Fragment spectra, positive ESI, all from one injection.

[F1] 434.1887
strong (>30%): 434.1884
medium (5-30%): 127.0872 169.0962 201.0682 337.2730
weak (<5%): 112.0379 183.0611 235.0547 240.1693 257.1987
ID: By mass alone: 127.0872 C6H11N2O+. Retention time: 32 s.

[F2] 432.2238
strong (>30%): 228.1340 [C10H18N3O3+]
medium (5-30%): 117.1012 [C5H13N2O+] 188.0715 194.0801 [C10H12NO3+] 205.0983 211.1070 [C10H15N2O3+] 229.1340 [C14H17N2O+] 315.1457 [C16H19N4O3+] 333.1546 [C16H21N4O4+ (loss of C5H9NO)] 432.2224 [precursor]
ID: Likely CC(C)C(N)C(=O)NC(CCC(N)=O)C(=O)NC(Cc1c[nH]c2ccccc12)C(=O)O or a close isomer (C21H29N5O5, [M+H]+). Class: Polypeptides. Confidence 0.72. Retention time: 210 s.
Chance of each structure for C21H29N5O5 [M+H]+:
- CC(C)C(N)C(=O)NC(CCC(N)=O)C(=O)NC(Cc1c[nH]c2ccccc12)C(=O)O: 0.72
- something else: 0.28

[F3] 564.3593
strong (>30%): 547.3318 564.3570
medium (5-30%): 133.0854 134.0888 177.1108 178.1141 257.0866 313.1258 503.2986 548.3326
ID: Tentative formulas, best first: C28H51N3NaO7+ 0.16. Losses from the precursor: NH3 to 547.3318. Retention time: 218 s.

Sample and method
Organism or sample type: Homo sapiens
Acquired on: maXis
Study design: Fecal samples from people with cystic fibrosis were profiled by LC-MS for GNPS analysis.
Sample: material: feces; clinical group: cystic fibrosis
Data set: CF Fecal study
Keywords: cystic fibrosis, fecal
